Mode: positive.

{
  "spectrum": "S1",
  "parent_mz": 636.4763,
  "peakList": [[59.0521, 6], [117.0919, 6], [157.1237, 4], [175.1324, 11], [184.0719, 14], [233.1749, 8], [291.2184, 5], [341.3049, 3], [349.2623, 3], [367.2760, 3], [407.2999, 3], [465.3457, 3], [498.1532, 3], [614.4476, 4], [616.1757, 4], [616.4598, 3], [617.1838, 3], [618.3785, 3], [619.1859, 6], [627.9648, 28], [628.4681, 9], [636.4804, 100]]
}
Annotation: Low-mass fragments fit 117.0919 C6H13O2+. Formula: undetermined. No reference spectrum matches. Eluted at 135 s.

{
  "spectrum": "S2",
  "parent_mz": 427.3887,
  "peakList": [[59.0649, 2], [324.3263, 100, "C21H42NO+"], [409.3104, 1], [409.3454, 2], [427.3913, 33, "C25H51N2O3+ precursor"]]
}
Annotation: C25H51N2O3+; most likely C25H50N2O3 as [M+H]+. No structure assigned. Eluted at 137 s.
Candidates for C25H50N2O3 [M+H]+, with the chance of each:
0.40 carboxymethyl-dimethyl-[3-(octadecanoylamino)propyl]azanium, CCCCCCCCCCCCCCCCCC(=O)NCCC[N+](C)(C)CC(=O)[O-]
0.10 CC(C)CCCCCCCCCCCCCCC(=O)NCCC[N+](C)(C)CC(=O)[O-]
0.04 CC(C)CCCCCCCCCCCCCCC(=O)NCCC[N+]1([O-])CCOCC1
0.46 not listed

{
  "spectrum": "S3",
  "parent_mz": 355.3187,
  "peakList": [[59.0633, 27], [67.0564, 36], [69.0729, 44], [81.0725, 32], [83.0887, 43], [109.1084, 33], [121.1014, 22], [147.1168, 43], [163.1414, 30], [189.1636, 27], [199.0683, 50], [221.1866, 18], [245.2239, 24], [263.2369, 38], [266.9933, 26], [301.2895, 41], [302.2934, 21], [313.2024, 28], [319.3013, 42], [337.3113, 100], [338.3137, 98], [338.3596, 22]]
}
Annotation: Ion formula probably C22H43O3+. Eluted at 144 s.

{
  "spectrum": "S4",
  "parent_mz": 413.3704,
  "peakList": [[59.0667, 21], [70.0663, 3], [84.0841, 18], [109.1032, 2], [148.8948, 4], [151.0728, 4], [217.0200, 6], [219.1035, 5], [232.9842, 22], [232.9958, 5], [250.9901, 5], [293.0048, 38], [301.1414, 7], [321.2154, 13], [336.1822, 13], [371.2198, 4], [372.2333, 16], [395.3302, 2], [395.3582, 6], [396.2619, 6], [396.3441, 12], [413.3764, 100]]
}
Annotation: Neutral losses: NH3 to 396.3441. Low-mass fragments fit 70.0663 C4H8N+. Formula: undetermined. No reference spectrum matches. Eluted at 145 s.

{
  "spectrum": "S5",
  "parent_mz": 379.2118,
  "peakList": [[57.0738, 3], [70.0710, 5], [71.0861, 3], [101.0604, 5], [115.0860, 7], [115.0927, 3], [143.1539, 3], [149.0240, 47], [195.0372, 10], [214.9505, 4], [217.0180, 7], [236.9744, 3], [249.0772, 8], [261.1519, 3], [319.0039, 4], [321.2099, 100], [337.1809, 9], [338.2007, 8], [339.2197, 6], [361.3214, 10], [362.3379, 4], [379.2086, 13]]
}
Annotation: Low-mass fragments fit 115.0860 C5H11N2O+, 101.0604 C5H9O2+. Formula: undetermined. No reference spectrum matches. Eluted at 147 s.

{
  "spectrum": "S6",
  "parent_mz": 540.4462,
  "peakList": [[57.0792, 1], [89.0622, 5], [133.0845, 5], [141.1671, 1], [177.1117, 5], [197.2267, 1], [239.1534, 2], [283.1693, 2], [285.2767, 2], [327.2035, 5, "C14H31O8+"], [329.3031, 3], [329.3287, 1], [341.3031, 1], [479.2130, 1], [479.3977, 1], [480.2017, 13], [480.2512, 2], [498.2272, 1], [523.2919, 1], [523.4204, 42, "C28H59O8+"], [538.7280, 1], [540.4470, 100, "C28H62NO8+ precursor"]]
}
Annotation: Ion formula probably C28H62NO8+. This spectrum alone may not be enough to confirm it. Eluted at 148 s.
Candidates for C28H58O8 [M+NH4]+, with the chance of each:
0.28 CCCCCCCCCCCCCCOCCOCCOCCOCCOCCOCCOCCO
0.72 not listed

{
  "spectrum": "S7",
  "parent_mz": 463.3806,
  "peakList": [[137.0966, 2], [165.0913, 26, "C10H13O2+"], [175.1163, 2], [179.1081, 2], [191.1032, 2], [195.0411, 3], [203.1065, 2], [205.1208, 5], [219.1344, 2], [231.1378, 3], [275.1978, 2], [289.2161, 3], [321.2102, 2], [345.2792, 3], [371.2918, 3], [399.3274, 2], [403.2152, 18], [421.2337, 2], [427.3579, 100, "C29H47O2+"], [428.3524, 2], [445.3680, 9, "C29H49O3+"], [463.3861, 15]]
}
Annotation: C29H51O4+; most likely C29H50O4 as [M+H]+. No structure assigned. Class: Prenol lipids. Eluted at 150 s.
Candidates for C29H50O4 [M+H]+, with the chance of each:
0.46 Cc1c(C)c2c(c(C)c1O)CCC(C)(CCCC(C)CCCC(C)(O)CCCC(C)(C)O)O2
0.09 CC1=C(C)C(=O)C(CCC(C)(O)CCCC(C)CCCC(C)CCCC(C)CO)=C(C)C1=O
0.05 Cc1c(C)c2c(c(C)c1O)CCC(C)(CCCC(C)CC(O)CC(C)CCCC(C)(C)O)O2
0.05 CC1=C(C)C(=O)C(CCC(C)(O)CCCC(C)CCCC(C)CCCC(C)(C)O)=C(C)C1=O
0.03 Cc1c(C)c2c(c(C)c1O)CC(O)C(C)(CCCC(C)CCCC(C)CCCC(C)CO)O2 (in silico)
0.32 not listed

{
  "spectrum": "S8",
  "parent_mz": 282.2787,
  "peakList": [[55.0579, 5], [57.0734, 4], [69.0715, 5], [71.0885, 2], [81.0715, 3], [83.0869, 6], [95.0865, 2, "C7H11+"], [97.1028, 5], [109.1010, 2, "C8H13+"], [111.1176, 3, "C8H15+"], [114.0919, 2, "C6H12NO+"], [121.1011, 4, "C9H13+"], [125.0961, 2, "C8H13O+"], [128.1083, 2, "C7H14NO+"], [135.1172, 4, "C10H15+"], [149.1319, 4, "C11H17+"], [151.1476, 2, "C11H19+"], [163.1490, 2], [240.2689, 2, "C16H34N+"], [247.2429, 15, "C18H31+"], [265.2532, 19, "C18H33O+"], [282.2800, 100, "C18H36NO+ precursor"]]
}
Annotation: Tentatively the lipid FA 18:1 amide (C18H35NO, [M+H]+). Eluted at 154 s.

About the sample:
Organism or sample type: Homo sapiens
Material: white subcutaneous adipose tissue
Method: QTOF positive mode
Study: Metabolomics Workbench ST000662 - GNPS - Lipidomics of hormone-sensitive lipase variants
